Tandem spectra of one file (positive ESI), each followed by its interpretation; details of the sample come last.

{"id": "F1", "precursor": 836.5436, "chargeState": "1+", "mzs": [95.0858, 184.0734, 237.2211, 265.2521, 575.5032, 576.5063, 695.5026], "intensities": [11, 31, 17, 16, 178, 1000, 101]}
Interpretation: Ion formula probably C46H79NO10P+. tR 11.1 min.

{"id": "F2", "precursor": 792.5538, "chargeState": "1+", "mzs": [146.0447, 170.0579, 184.0733, 549.4875, 550.4901, 712.4937], "intensities": [14, 23, 1000, 442, 34, 22], "ann": ["", "", "", "C35H65O4+", "", ""]}
Interpretation: Ion formula probably C45H79NO8P+. Likely class: Glycerophospholipids. Confidence 0.70. tR 11.2 min.

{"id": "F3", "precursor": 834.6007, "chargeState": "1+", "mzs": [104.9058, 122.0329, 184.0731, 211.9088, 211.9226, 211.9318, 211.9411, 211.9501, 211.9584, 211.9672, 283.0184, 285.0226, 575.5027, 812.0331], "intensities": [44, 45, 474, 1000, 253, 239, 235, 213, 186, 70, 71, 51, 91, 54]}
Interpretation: Ion formula probably C48H85NO8P+. This scan alone may not settle the call. Much of the strong signal is not assigned to this ion. tR 11.3 min.

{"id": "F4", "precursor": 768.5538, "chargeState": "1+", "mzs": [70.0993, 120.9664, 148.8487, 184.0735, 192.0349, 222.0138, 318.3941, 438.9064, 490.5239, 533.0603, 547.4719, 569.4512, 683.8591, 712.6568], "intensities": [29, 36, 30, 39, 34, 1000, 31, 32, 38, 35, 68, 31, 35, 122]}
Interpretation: Ion formula probably C43H79NO8P+. tR 10.9 min.

{"id": "F5", "precursor": 816.5749, "chargeState": "1+", "mzs": [184.0735, 194.0527, 219.8169, 231.0774, 335.4176, 455.7838, 603.0092, 712.7434, 712.8053, 718.0987, 737.7047, 756.5477, 757.4871], "intensities": [1000, 56, 59, 64, 63, 67, 62, 188, 69, 68, 68, 71, 233], "ann": ["", "", "", "C10H16O4P+", "", "", "", "", "", "", "", "", ""]}
Interpretation: Tentatively the lipid PC 36:3;O2 (C44H82NO10P, [M+H]+). Confidence 0.53. tR 10.8 min.

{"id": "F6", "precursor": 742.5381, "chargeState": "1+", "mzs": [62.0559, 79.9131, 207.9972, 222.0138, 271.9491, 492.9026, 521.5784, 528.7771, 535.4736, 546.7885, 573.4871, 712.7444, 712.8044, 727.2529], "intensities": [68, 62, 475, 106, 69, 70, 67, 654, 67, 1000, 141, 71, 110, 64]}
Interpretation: Ion formula probably C41H77NO8P+. Much of the strong signal is not assigned to this ion. tR 10.6 min.

{"id": "F7", "precursor": 792.5538, "chargeState": "1+", "mzs": [146.0447, 170.0575, 184.0733, 465.3583, 548.4744, 549.4879], "intensities": [25, 15, 1000, 17, 23, 333], "ann": ["", "", "", "", "", "C35H65O4+"]}
Interpretation: Ion formula probably C45H79NO8P+. Confidence 0.70. tR 11.1 min.

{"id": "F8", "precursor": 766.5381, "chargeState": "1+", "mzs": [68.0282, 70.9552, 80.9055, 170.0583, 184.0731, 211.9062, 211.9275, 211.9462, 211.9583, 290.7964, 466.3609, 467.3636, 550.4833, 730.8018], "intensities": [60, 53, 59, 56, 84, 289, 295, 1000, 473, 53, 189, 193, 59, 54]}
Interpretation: Ion formula probably C43H77NO8P+. Much of the strong signal is not assigned to this ion. tR 10.6 min.

{"id": "F9", "precursor": 738.5068, "chargeState": "1+", "mzs": [57.0706, 125.0960, 192.0032, 313.2721, 438.3689, 459.2477, 467.3731, 483.3679, 522.4604, 555.4373, 590.3799, 679.4268, 712.4897, 738.5035], "intensities": [73, 81, 347, 77, 123, 144, 1000, 313, 76, 108, 115, 219, 352, 289], "ann": ["C4H9+", "C8H13O+", "", "", "", "", "C28H51O5+", "", "", "C29H64O7P+ (loss of C12H9NO)", "", "", "", "C41H73NO8P+ (precursor)"]}
Interpretation: Ion formula probably C41H73NO8P+. The call may need more than this one scan. Confidence 0.72. tR 10.9 min.

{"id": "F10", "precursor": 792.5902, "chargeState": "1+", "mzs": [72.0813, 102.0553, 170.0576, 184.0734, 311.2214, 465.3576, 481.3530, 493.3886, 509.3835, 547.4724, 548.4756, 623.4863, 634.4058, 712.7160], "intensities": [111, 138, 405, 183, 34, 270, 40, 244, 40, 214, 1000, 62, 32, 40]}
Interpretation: Ion formula probably C46H83NO7P+. tR 10.5 min.

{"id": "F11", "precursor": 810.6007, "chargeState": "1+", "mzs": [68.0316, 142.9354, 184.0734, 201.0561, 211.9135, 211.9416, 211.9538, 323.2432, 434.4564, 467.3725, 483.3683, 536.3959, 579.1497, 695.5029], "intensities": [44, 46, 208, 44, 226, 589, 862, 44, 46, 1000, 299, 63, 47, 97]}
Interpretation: Likely formula C46H84NO8P ([M+H]+, ion C46H85NO8P+). Much of the strong signal is not assigned to this ion. tR 10.6 min.

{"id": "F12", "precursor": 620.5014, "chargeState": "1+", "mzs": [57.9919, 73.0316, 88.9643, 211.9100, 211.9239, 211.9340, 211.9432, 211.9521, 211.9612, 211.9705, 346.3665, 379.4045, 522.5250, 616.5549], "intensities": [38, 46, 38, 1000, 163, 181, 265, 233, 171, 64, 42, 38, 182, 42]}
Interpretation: The ion is C34H71NO6P+. This scan alone may not settle the call. Much of the strong signal is not assigned to this ion. tR 11.2 min.

{"id": "F13", "precursor": 810.6007, "chargeState": "1+", "mzs": [125.0959, 173.1171, 184.0733, 212.1652, 368.0934, 467.3732, 483.3681, 515.0429, 516.7751, 536.3951, 621.5842, 695.5015, 712.7746, 712.8329], "intensities": [51, 51, 316, 49, 41, 1000, 309, 41, 53, 45, 40, 65, 54, 64], "ann": ["C8H13O+", "C9H17O3+", "", "C12H22NO2+", "", "C28H51O5+", "", "", "", "", "", "C40H72O7P+ (loss of C6H13NO)", "", ""]}
Interpretation: Likely formula C46H84NO8P ([M+H]+, ion C46H85NO8P+). Likely class: Glycerophospholipids. Confidence 0.87. tR 10.7 min.

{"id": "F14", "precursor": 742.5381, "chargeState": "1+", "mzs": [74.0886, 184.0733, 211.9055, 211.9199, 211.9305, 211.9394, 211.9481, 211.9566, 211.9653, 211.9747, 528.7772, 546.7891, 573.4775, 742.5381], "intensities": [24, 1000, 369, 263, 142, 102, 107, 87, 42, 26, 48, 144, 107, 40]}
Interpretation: The ion is C41H77NO8P+. Much of the strong signal is not assigned to this ion. tR 11.2 min.

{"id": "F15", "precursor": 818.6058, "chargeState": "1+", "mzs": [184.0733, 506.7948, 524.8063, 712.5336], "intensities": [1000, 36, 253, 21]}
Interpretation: Likely formula C48H84NO7P ([M+H]+, ion C48H85NO7P+). Confidence 0.74. tR 10.7 min.

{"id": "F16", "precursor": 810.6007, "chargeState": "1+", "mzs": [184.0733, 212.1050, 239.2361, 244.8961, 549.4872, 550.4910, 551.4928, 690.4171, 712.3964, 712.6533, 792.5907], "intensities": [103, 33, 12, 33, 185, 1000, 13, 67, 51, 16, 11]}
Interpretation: The ion is C46H85NO8P+. tR 11.3 min.

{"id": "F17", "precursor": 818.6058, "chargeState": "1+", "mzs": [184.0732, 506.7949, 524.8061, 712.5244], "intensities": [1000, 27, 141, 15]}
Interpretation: Likely formula C48H84NO7P ([M+H]+, ion C48H85NO7P+). Confidence 0.74. tR 10.8 min.

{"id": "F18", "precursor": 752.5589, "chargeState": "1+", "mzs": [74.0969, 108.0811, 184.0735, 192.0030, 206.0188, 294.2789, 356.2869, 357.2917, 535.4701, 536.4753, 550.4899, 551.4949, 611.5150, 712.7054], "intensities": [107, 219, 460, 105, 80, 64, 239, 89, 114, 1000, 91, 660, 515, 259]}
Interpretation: Ion formula probably C43H79NO7P+. tR 11.0 min.

{"id": "F19", "precursor": 742.5381, "chargeState": "1+", "mzs": [62.0635, 63.0064, 63.0456, 72.0813, 135.9659, 147.0839, 170.0578, 171.0615, 419.1777, 571.4713, 572.4751, 573.4784, 712.5090, 712.5764], "intensities": [28, 25, 26, 39, 33, 33, 279, 36, 29, 104, 184, 1000, 55, 55], "ann": ["", "", "", "", "", "", "C4H13NO4P+", "", "", "C37H63O4+ (loss of C4H14NO4P)", "", "", "", ""]}
Interpretation: Likely formula C41H76NO8P ([M+H]+, ion C41H77NO8P+). This scan alone may not settle the call. Confidence 0.91. tR 10.9 min.

{"id": "F20", "precursor": 792.5538, "chargeState": "1+", "mzs": [148.1745, 170.0574, 184.0733, 251.2054, 387.0074, 536.6758, 549.4872, 550.4913, 623.7268, 651.5312, 705.3478, 713.1490, 713.2158], "intensities": [13, 22, 1000, 13, 13, 15, 103, 108, 15, 14, 14, 26, 23], "ann": ["", "", "", "", "", "", "C35H65O4+", "", "", "", "", "", ""]}
Interpretation: Ion formula probably C45H79NO8P+. Likely class: Glycerophospholipids. Confidence 0.70. tR 11.3 min.

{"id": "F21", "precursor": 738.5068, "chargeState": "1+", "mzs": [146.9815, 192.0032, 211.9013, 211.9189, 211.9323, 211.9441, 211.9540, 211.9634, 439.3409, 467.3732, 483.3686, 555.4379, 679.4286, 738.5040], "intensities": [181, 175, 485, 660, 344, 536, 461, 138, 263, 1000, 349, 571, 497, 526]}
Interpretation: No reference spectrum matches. No confident formula. tR 10.7 min.

{"id": "F22", "precursor": 810.6007, "chargeState": "1+", "mzs": [173.1172, 184.0736, 189.1122, 313.2752, 437.3627, 467.3731, 483.3678, 516.7737, 536.3922, 625.5073, 634.3752, 695.5026, 712.4869, 712.7623], "intensities": [42, 257, 62, 56, 47, 1000, 331, 51, 76, 49, 47, 65, 37, 123], "ann": ["C9H17O3+", "", "C9H17O4+", "", "C27H49O4+", "C28H51O5+", "", "", "", "", "", "C40H72O7P+ (loss of C6H13NO)", "", ""]}
Interpretation: Likely formula C46H84NO8P ([M+H]+, ion C46H85NO8P+). Likely class: Glycerophospholipids. Confidence 0.88. tR 10.7 min.

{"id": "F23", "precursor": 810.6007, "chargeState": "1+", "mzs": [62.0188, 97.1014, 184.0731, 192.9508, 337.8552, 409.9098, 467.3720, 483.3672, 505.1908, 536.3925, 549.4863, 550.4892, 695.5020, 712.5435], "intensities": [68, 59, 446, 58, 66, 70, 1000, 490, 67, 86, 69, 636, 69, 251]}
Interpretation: Ion formula probably C46H85NO8P+. tR 10.8 min.

{"id": "F24", "precursor": 766.5381, "chargeState": "1+", "mzs": [72.0813, 109.1014, 170.0576, 184.0737, 189.1126, 438.3697, 467.3722, 483.3673, 597.4745, 608.6869, 678.1875, 702.6257, 712.8812, 712.9472], "intensities": [317, 87, 1000, 120, 107, 204, 681, 331, 507, 60, 55, 55, 78, 101], "ann": ["C4H10N+", "C8H13+", "C4H13NO4P+", "", "C9H17O4+", "", "C28H51O5+", "", "", "", "", "", "", ""]}
Interpretation: [M+H]+ of C43H76NO8P; a weak lead is CCC=CCC=CCC=CCC=CCCCCC(=O)OC(COC(=O)CCCCCCCC=CCCCCCCCC)COP(=O)(O)OCCN(C)C or something close to it. Likely class: Glycerophospholipids. Confidence 0.52. tR 10.7 min.

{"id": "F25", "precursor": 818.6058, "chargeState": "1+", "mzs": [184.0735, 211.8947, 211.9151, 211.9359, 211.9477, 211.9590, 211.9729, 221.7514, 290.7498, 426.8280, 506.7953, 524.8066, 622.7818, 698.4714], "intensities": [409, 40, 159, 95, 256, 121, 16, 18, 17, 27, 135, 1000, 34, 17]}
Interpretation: Ion formula probably C48H85NO7P+. This scan alone may not settle the call. Much of the strong signal is not assigned to this ion. tR 10.5 min.

{"id": "F26", "precursor": 742.5381, "chargeState": "1+", "mzs": [70.0499, 72.0813, 89.0786, 170.0576, 184.0731, 190.1710, 288.2527, 352.2678, 571.4695, 572.4742, 573.4791, 593.3052, 660.1984, 712.7722], "intensities": [30, 43, 32, 286, 264, 33, 45, 30, 135, 192, 1000, 38, 33, 117], "ann": ["", "C4H10N+", "", "C4H13NO4P+", "", "", "C16H34NO3+", "", "", "", "", "", "", ""]}
Interpretation: Likely formula C41H76NO8P ([M+H]+, ion C41H77NO8P+). Confidence 0.86. tR 11.0 min.
Candidates for C41H76NO8P [M+H]+, with the chance of each: CCCCCC=CCC=CCC=CCCCCC(=O)OC(COC(=O)CCCCCCCCCCCCCCC)COP(=O)(O)OCCN(C)C: 0.06; CCCCCC=CCC=CCCCCCCCC(=O)OCC(COP(=O)(O)OCCN(C)C)OC(=O)CCCCCCCC=CCCCCCC: 0.04; not listed: 0.90

{"id": "F27", "precursor": 792.5538, "chargeState": "1+", "mzs": [145.0604, 146.0448, 170.0578, 184.0733, 211.9098, 211.9232, 211.9335, 211.9429, 211.9518, 211.9604, 211.9697, 335.7532, 549.4877, 550.4904], "intensities": [12, 20, 20, 1000, 244, 37, 54, 66, 53, 37, 10, 10, 312, 139], "ann": ["", "", "", "", "", "", "", "", "", "", "", "", "C35H65O4+", ""]}
Interpretation: Ion formula probably C45H79NO8P+. Likely class: Glycerophospholipids. Confidence 0.70. tR 11.2 min.

{"id": "F28", "precursor": 810.6007, "chargeState": "1+", "mzs": [110.8544, 116.0709, 184.0735, 212.1650, 239.8515, 245.8235, 269.1505, 354.2766, 386.8839, 467.3729, 483.3688, 516.7753, 695.4984, 712.5091], "intensities": [57, 65, 285, 47, 49, 50, 54, 52, 45, 1000, 351, 46, 56, 100], "ann": ["", "C5H10NO2+", "", "C12H22NO2+", "", "", "C11H26O5P+", "C17H41NO4P+", "", "C28H51O5+", "", "", "", "C43H71NO5P+ (loss of C3H14O3)"]}
Interpretation: Likely formula C46H84NO8P ([M+H]+, ion C46H85NO8P+). Likely class: Glycerophospholipids. Confidence 0.87. tR 10.8 min.

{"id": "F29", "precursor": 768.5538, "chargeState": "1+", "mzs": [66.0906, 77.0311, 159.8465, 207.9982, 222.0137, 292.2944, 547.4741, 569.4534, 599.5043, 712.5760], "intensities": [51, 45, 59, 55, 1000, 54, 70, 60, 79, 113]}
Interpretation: Ion formula probably C43H79NO8P+. tR 11.0 min.

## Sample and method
Species: Saccharomyces cerevisiae
Acquired on: Q Exactive
Material: yeast lipid extract spiked with target lipid standards
Method: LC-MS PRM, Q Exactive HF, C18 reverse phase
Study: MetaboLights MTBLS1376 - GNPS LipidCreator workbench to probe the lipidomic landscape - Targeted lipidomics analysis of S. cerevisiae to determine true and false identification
